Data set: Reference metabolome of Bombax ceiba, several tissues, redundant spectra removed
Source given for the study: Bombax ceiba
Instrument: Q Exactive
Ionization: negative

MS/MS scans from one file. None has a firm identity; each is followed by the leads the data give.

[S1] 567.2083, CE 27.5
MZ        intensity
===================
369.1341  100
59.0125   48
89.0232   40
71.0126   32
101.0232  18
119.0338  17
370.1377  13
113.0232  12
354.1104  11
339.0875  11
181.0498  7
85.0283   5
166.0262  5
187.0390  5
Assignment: Fragments with one fitting formula: 166.0262 C6H4N3O3-. Candidate ion formulas, none certain: C28H31N4O9- (score 0.08, explains 97%).

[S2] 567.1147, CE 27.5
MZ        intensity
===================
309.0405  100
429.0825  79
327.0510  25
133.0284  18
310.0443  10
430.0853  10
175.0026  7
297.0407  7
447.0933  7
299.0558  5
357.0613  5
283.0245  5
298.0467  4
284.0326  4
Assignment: [M-H]- of C28H24O13; best candidate, uncertain: 2''-O-p-Hydroxybenzoylorientin, O=C(OC1C(c2c(O)cc(O)c3c(=O)cc(-c4ccc(O)c(O)c4)oc23)OC(CO)C(O)C1O)c1ccc(O)cc1. (p = 0.65).
Structure candidates for C28H24O13 [M-H]-, most likely first: 2''-O-p-Hydroxybenzoylorientin, O=C(OC1C(c2c(O)cc(O)c3c(=O)cc(-c4ccc(O)c(O)c4)oc23)OC(CO)C(O)C1O)c1ccc(O)cc1 0.65; other 0.35
Assigned peaks: m/z 297.0407 C16H9O6-; m/z 299.0558 C16H11O6-; m/z 309.0405 C17H9O6-; m/z 327.0510 C17H11O7-; m/z 357.0613 C18H13O8-; m/z 429.0825 C21H17O10-; m/z 447.0933 C21H19O11-

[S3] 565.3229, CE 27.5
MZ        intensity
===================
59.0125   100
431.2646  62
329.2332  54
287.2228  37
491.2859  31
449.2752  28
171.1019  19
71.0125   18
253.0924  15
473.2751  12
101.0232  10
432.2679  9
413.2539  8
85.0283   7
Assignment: Candidate ion formulas, none certain: C28H45N4O8- (score 0.10, explains 90%).

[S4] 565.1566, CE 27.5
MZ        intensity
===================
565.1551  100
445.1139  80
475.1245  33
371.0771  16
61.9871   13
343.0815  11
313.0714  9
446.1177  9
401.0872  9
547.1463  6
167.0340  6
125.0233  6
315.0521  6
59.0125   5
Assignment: Tentative composition C26H29O14-. (p = 0.89).
Assigned peaks: m/z 313.0714 C17H13O6-; m/z 315.0521 C16H11O7-; m/z 371.0771 C19H15O8-; m/z 401.0872 C20H17O9-; m/z 445.1139 C22H21O10-; m/z 475.1245 C23H23O11-; m/z 547.1463 C26H27O13-; m/z 565.1551 C26H29O14- precursor

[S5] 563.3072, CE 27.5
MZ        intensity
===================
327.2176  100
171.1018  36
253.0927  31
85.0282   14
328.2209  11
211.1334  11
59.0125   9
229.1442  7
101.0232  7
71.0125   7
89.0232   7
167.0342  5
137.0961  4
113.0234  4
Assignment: Candidate ion formulas, none certain: C28H43N4O8- (score 0.11, explains 100%).

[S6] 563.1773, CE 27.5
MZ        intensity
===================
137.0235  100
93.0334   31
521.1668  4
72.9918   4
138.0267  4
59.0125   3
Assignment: Candidate ion formulas, none certain: C28H27N4O9- (score 0.12, explains 70%).

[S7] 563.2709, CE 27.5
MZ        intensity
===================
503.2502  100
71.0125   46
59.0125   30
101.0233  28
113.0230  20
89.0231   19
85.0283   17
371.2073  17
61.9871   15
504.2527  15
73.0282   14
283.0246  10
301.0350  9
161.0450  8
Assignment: Neutral losses: C2H4O2 to 503.2502. Candidate ion formulas, none certain: C27H39N4O9- (score 0.11, explains 84%).

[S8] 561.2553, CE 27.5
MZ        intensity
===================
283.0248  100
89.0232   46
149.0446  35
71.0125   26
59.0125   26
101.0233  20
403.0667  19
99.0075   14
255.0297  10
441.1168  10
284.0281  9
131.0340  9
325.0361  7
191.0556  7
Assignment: Candidate ion formulas, none certain: C27H37N4O9- (score 0.08, explains 90%).

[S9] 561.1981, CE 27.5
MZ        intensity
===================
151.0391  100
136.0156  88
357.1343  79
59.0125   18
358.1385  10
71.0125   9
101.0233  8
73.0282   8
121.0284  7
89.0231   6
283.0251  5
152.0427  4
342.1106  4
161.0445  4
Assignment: Candidate ion formulas, none certain: C29H29N4O8- (score 0.13, explains 97%).

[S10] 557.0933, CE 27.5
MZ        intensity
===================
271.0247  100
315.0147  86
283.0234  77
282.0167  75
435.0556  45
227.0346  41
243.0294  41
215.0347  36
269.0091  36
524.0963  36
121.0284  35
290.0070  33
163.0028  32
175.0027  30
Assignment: Tentative composition C26H21O14-. (p = 0.90).
Assigned peaks: m/z 215.0347 C12H7O4-; m/z 227.0346 C13H7O4-; m/z 243.0294 C13H7O5-

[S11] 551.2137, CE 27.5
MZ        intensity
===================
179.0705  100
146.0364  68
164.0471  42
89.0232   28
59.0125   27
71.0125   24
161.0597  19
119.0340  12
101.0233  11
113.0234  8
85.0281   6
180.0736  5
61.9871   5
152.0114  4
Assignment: Candidate ion formulas, none certain: C28H31N4O8- (score 0.30, explains 91%).

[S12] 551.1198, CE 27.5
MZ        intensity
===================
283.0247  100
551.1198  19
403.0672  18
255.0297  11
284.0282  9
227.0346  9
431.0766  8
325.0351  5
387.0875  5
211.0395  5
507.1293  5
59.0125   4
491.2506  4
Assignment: Tentative composition C28H23O12-. (p = 0.81).
Structure candidates for C28H24O12 [M-H]-, most likely first: O=C(C=Cc1ccccc1)OC1C(c2c(O)cc3oc4cc(O)c(O)cc4c(=O)c3c2O)OC(CO)C(O)C1O 0.10; other 0.90
Assigned peaks: m/z 211.0395 C13H7O3-; m/z 227.0346 C13H7O4-; m/z 325.0351 C17H9O7-; m/z 387.0875 C23H15O6-; m/z 403.0672 C19H15O10-; m/z 431.0766 C24H15O8-; m/z 507.1293 C27H23O10-; m/z 551.1198 C28H23O12- precursor

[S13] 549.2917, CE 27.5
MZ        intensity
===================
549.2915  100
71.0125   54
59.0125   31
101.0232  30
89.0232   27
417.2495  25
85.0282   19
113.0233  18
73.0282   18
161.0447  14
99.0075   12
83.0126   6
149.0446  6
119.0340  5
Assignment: Candidate ion formulas, none certain: C27H41N4O8- (score 0.13, explains 97%).

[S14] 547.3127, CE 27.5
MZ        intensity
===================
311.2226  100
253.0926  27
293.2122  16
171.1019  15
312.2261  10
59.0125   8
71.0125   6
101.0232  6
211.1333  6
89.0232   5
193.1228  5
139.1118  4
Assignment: C27H47O11-; most likely C27H48O11 as [M-H]-. No structure assigned. (p = 0.84).
Assigned peaks: m/z 193.1228 C12H17O2-; m/z 211.1333 C12H19O3-; m/z 253.0926 C9H17O8-; m/z 293.2122 C18H29O3-; m/z 311.2226 C18H31O4-

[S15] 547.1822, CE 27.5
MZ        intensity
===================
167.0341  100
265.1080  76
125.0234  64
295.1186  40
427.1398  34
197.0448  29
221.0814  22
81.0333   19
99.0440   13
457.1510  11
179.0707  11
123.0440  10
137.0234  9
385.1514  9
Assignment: Candidate ion formulas, none certain: C28H27N4O8- (score 0.19, explains 95%).
